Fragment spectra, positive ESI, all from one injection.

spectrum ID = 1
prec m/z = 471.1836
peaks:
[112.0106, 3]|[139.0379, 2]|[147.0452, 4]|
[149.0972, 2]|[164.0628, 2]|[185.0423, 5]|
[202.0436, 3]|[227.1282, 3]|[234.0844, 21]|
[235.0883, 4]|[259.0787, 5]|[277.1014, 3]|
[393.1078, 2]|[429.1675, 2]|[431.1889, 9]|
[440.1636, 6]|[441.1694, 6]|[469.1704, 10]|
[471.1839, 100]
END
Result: Best ion formula, uncertain: C20H32NaO11+. The call may need more than this one scan. RT = 3.3 min

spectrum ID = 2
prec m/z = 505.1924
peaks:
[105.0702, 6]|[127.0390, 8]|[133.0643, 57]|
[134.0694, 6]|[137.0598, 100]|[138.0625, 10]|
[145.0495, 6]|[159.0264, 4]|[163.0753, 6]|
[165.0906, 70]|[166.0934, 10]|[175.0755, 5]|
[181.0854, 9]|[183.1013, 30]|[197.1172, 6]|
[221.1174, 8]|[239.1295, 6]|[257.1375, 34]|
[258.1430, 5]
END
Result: Likely formula C22H32O13 ([M+H]+, ion C22H33O13+). (p = 0.86). RT = 3.4 min.
Assigned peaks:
- 221.1174 C13H17O3+
- 197.1172 C11H17O3+
- 183.1013 C10H15O3+
- 181.0854 C10H13O3+
- 175.0755 C11H11O2+
- 165.0906 C10H13O2+
- 163.0753 C10H11O2+
- 145.0495 C6H9O4+
- 137.0598 C8H9O2+
- 133.0643 C9H9O+
- 127.0390 C6H7O3+
- 105.0702 C8H9+
Ranked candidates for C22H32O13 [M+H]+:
- 0.18 COc1cc(CCCO)ccc1OC(CO)COC1OC(COC(=O)CC(=O)O)C(O)C(O)C1O (in silico)
- 0.82 none of these

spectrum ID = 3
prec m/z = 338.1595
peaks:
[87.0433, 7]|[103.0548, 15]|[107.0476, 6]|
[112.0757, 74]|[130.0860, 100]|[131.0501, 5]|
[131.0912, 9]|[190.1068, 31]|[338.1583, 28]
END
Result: Best ion formula, uncertain: C17H24NO6+. (p = 0.57). RT = 3.4 min.
Assigned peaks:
- 338.1583 precursor
- 190.1068 C8H16NO4+
- 131.0501 C9H7O+
- 130.0860 C6H12NO2+
- 112.0757 C6H10NO+
- 103.0548 C8H7+
- 87.0433 C4H7O2+

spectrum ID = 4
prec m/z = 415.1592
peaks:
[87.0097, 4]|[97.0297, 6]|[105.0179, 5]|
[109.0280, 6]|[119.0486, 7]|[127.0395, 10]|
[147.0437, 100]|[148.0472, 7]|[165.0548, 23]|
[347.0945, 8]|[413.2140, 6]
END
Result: Likely formula C19H26O10 ([M+H]+, ion C19H27O10+). (p = 0.82). RT = 3.5 min.
Assigned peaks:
- 165.0548 C9H9O3+
- 147.0437 C9H7O2+
- 127.0395 C6H7O3+
- 119.0486 C8H7O+
- 109.0280 C6H5O2+
- 105.0179 C3H5O4+

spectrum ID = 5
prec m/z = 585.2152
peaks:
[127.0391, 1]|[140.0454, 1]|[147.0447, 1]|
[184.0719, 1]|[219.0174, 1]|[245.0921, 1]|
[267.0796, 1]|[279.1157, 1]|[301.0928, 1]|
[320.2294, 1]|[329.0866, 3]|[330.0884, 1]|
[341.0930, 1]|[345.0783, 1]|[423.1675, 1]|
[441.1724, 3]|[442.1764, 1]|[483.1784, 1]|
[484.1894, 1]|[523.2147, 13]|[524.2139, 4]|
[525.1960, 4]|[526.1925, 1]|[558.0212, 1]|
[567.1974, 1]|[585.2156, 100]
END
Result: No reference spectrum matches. No formula scored well. Precursor loses C2H4O2 to 525.1960. Small ions: 140.0454 C5H6N3O2+, 127.0391 C6H7O3+. RT = 3.6 min

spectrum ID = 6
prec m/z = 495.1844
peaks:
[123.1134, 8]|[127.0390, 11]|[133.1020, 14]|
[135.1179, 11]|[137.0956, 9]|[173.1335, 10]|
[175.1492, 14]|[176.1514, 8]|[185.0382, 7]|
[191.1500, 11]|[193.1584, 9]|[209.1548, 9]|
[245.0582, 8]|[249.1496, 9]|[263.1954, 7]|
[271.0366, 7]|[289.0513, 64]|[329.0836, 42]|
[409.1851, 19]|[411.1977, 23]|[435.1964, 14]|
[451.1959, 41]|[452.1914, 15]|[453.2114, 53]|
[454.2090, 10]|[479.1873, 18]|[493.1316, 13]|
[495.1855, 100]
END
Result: Best ion formula, uncertain: C22H32NaO11+. (p = 0.60). RT = 3.6 min.
Assigned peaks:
- 495.1855 precursor
- 451.1959 C21H32NaO9+
- 329.0836 C12H18NaO9+
- 249.1496 C15H21O3+
- 209.1548 C13H21O2+
- 193.1584 C13H21O+
- 175.1492 C13H19+
- 173.1335 C13H17+
- 137.0956 C9H13O+
- 133.1020 C10H13+
- 127.0390 C6H7O3+

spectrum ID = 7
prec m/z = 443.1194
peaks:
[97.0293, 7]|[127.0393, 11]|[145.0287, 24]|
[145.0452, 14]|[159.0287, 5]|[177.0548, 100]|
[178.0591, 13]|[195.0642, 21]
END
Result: Best ion formula, uncertain: C19H23O12+. Another ion of the same compound would help confirm this. (p = 0.68). RT = 3.7 min.
Assigned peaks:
- 177.0548 C10H9O3+
- 159.0287 C6H7O5+
- 145.0287 C9H5O2+
- 127.0393 C6H7O3+
- 97.0293 C5H5O2+

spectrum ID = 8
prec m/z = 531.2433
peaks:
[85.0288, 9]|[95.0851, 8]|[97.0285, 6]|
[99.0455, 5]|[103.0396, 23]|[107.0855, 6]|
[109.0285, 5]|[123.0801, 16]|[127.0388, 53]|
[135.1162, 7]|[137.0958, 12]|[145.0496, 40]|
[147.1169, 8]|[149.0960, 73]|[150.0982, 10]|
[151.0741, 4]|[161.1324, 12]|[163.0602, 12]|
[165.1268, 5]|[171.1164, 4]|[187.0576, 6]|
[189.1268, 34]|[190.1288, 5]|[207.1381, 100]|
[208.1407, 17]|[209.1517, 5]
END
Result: Likely formula C25H38O12 ([M+H]+, ion C25H39O12+). (p = 0.79). RT = 3.8 min.
Assigned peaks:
- 207.1381 C13H19O2+
- 189.1268 C13H17O+
- 171.1164 C13H15+
- 165.1268 C11H17O+
- 163.0602 C6H11O5+
- 161.1324 C12H17+
- 149.0960 C10H13O+
- 147.1169 C11H15+
- 145.0496 C6H9O4+
- 137.0958 C9H13O+
- 127.0388 C6H7O3+
- 123.0801 C8H11O+
- 109.0285 C6H5O2+
- 107.0855 C8H11+
- 103.0396 C4H7O3+
- 97.0285 C5H5O2+
- 95.0851 C7H11+
- 85.0288 C4H5O2+

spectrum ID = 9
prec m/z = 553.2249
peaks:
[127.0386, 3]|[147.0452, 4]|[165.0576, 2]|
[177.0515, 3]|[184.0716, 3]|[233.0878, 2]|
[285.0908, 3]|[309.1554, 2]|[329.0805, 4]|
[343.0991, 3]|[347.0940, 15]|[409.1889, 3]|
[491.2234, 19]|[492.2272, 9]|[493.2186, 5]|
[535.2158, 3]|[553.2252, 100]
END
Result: Ion formula C25H38NaO12+; adduct and structure open. Another ion of the same compound would help confirm this. RT = 3.8 min

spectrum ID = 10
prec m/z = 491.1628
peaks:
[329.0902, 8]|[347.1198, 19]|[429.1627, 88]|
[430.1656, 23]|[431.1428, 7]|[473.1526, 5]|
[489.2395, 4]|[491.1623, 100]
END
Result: Best ion formula, uncertain: C21H28N2NaO10+. Another ion of the same compound would help confirm this. (p = 0.83). RT = 3.8 min.
Assigned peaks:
- 491.1623 precursor
- 473.1526 C21H26N2NaO9+
- 431.1428 C19H24N2NaO8+
- 429.1627 C20H26N2NaO7+

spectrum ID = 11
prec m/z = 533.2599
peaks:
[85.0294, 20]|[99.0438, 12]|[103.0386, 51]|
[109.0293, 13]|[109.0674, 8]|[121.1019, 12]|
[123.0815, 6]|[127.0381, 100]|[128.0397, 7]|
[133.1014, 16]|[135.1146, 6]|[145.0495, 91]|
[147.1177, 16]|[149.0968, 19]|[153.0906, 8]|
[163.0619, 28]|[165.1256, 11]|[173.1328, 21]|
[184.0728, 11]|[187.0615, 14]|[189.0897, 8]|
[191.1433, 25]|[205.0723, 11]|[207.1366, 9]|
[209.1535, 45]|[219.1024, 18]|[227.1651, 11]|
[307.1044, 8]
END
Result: Likely formula C25H40O12 ([M+H]+, ion C25H41O12+). Likely class: Saccharolipids. (p = 0.95). RT = 3.9 min.
Assigned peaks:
- 227.1651 C13H23O3+
- 219.1024 C13H15O3+
- 209.1535 C13H21O2+
- 191.1433 C13H19O+
- 184.0728 C9H12O4+•
- 173.1328 C13H17+
- 153.0906 C9H13O2+
- 149.0968 C10H13O+
- 147.1177 C11H15+
- 145.0495 C6H9O4+
- 133.1014 C10H13+
- 123.0815 C8H11O+
- 109.0293 C6H5O2+
- 103.0386 C4H7O3+
- 99.0438 C5H7O2+
- 85.0294 C4H5O2+

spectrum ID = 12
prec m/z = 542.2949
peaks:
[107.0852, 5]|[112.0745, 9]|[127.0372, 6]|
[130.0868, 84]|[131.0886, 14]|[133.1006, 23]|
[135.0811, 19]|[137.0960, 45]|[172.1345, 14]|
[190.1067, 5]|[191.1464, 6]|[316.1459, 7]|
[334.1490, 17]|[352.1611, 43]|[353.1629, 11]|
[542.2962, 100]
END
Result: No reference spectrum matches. No formula scored well. Small ions: 137.0960 C9H13O+, 135.0811 C9H11O+, 130.0868 C6H12NO2+, 107.0852 C8H11+. RT = 3.9 min

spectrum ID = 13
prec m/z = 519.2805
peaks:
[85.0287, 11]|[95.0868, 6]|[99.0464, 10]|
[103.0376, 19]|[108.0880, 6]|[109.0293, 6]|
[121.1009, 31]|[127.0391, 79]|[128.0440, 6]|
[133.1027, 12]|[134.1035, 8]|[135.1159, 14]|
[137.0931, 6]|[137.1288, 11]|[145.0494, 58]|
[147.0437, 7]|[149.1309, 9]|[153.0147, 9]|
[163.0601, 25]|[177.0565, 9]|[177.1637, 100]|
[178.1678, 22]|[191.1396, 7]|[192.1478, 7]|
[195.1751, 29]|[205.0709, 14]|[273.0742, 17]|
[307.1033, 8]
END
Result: Likely formula C25H42O11 ([M+H]+, ion C25H43O11+). (p = 0.74). RT = 4.3 min.
Assigned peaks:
- 307.1033 C12H19O9+
- 205.0709 C8H13O6+
- 195.1751 C13H23O+
- 177.1637 C13H21+
- 163.0601 C6H11O5+
- 147.0437 C9H7O2+
- 145.0494 C6H9O4+
- 127.0391 C6H7O3+
- 109.0293 C6H5O2+
- 85.0287 C4H5O2+

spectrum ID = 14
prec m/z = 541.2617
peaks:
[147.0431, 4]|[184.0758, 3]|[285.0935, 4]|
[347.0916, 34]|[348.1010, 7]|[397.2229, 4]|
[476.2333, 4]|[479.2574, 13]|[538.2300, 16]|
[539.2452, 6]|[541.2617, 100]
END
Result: Ion formula C25H42NaO11+; adduct and structure open. Another ion of the same compound would help confirm this. RT = 4.3 min

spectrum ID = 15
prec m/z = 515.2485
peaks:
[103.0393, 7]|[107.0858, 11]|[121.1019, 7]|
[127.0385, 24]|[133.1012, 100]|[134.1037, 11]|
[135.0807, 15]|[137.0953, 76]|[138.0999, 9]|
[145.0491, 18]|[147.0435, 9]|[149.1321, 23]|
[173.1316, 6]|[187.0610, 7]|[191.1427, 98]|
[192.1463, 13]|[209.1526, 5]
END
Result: Likely formula C25H38O11 ([M+H]+, ion C25H39O11+). (p = 0.85). RT = 4.3 min.
Assigned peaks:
- 191.1427 C13H19O+
- 187.0610 C8H11O5+
- 149.1321 C11H17+
- 147.0435 C9H7O2+
- 145.0491 C6H9O4+
- 135.0807 C9H11O+
- 133.1012 C10H13+
- 127.0385 C6H7O3+
- 107.0858 C8H11+
- 103.0393 C4H7O3+
Ranked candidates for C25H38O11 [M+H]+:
- 0.09 CC1=CC(=O)CC(C)(C)C1C=CC(C)OC1OC(COC(=O)CC(C)(O)CC(=O)O)C(O)C(O)C1O (in silico)
- 0.07 CC1=CC(=O)CC(C)(C)C1C=CC(C)OC1OC(CO)C(O)C(OC(=O)CC(C)(O)CC(=O)O)C1O (in silico)
- 0.84 none of these

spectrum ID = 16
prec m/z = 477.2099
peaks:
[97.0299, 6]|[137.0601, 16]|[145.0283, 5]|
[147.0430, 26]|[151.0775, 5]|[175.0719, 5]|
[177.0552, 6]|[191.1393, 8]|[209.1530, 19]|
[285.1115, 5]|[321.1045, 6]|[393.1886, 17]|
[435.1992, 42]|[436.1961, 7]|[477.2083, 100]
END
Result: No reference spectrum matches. No formula scored well. Precursor loses C2H2O to 435.1992. Small ions: 137.0601 C8H9O2+. RT = 4.4 min

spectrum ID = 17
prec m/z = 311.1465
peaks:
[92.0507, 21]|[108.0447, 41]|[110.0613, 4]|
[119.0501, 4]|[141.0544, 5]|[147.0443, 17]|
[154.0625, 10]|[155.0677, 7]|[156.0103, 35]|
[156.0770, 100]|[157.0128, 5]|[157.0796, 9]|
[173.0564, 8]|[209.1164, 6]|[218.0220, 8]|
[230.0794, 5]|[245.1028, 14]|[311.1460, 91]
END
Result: Possibly a dimer of the ion at 156.0770. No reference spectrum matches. No formula scored well. Small ions: 156.0770 C6H10N3O2+, 108.0447 C6H6NO+. RT = 4.4 min

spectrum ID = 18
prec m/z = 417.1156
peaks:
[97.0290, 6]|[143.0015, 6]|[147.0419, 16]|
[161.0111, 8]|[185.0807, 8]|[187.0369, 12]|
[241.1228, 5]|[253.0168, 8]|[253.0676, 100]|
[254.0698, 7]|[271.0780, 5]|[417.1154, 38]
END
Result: Best ion formula, uncertain: C19H22NaO9+. RT = 4.4 min

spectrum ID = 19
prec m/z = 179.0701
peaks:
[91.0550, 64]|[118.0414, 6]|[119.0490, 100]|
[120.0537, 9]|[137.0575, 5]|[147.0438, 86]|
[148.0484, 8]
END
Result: [M+H]+ of C10H10O3; best candidate, uncertain: Methyl 4-hydroxycinnamate, COC(=O)C=Cc1ccc(O)cc1. (p = 0.67). RT = 4.6 min.
Assigned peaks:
- 147.0438 C9H7O2+
- 119.0490 C8H7O+
- 91.0550 C7H7+
Ranked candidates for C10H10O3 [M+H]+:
- 0.67 Methyl 4-hydroxycinnamate, COC(=O)C=Cc1ccc(O)cc1
- 0.33 none of these

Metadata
Source given for the study: food metagenome
Acquired on: maXis
Preparation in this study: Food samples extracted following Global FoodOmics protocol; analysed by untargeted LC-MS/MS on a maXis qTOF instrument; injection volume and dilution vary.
Method: dilution 1x
Material: avocado
Project: GFOP - subsets - Qemistree
Repository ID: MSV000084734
